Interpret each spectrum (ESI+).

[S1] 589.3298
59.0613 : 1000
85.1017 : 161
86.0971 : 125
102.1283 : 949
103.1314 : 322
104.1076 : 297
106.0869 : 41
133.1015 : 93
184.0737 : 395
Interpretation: Small ions: 133.1015 C10H13+, 104.1076 C5H14NO+, 102.1283 C6H16N+, 86.0971 C5H12N+, 85.1017 C6H13+, 59.0613 C2H7N2+. Possible markers: 104.1076 (choline). Elutes at 225 s.

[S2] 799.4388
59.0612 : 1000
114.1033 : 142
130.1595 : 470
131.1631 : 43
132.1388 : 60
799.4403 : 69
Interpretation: Small ions: 132.1388 C7H18NO+, 130.1595 C8H20N+, 59.0612 C2H7N2+. Elutes at 261 s.

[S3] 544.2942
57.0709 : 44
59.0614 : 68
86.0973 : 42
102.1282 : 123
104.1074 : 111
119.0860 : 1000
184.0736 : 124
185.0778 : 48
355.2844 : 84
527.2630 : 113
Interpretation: Small ions: 119.0860 C9H11+, 104.1074 C5H14NO+, 102.1282 C6H16N+, 59.0614 C2H7N2+. Elutes at 163 s.

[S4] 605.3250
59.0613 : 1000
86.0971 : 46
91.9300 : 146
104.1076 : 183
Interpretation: Small ions: 104.1076 C5H14NO+, 59.0613 C2H7N2+. Possible markers: 104.1076 (choline). Elutes at 191 s.

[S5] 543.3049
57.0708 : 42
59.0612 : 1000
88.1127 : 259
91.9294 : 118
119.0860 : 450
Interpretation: Small ions: 119.0860 C9H11+, 88.1127 C5H14N+, 59.0612 C2H7N2+. Elutes at 136 s.

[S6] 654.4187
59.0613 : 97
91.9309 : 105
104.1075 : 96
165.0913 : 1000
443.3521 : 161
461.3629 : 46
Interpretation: Small ions: 104.1075 C5H14NO+, 59.0613 C2H7N2+. Elutes at 202 s.

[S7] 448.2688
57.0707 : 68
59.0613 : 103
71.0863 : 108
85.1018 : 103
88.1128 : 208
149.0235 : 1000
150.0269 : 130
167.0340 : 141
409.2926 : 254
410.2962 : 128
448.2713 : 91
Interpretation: Small ions: 88.1128 C5H14N+, 85.1018 C6H13+, 71.0863 C5H11+, 59.0613 C2H7N2+, 57.0707 C4H9+. Elutes at 262 s.

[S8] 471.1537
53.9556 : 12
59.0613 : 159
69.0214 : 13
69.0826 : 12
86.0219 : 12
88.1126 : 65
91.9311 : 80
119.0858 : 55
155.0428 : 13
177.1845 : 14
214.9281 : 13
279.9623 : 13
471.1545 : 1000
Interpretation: Best ion formula, uncertain: C24H29ClNaO6+. This ion alone may not settle the call. Elutes at 136 s.

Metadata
Organism or sample type: Homo sapiens
Acquired on: Q-Exactive
Preparation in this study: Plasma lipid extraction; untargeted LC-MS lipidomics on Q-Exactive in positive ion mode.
Clinical group: early-stage lung cancer
Material: plasma
Method: positive mode LC-MS, Q-Exactive
Data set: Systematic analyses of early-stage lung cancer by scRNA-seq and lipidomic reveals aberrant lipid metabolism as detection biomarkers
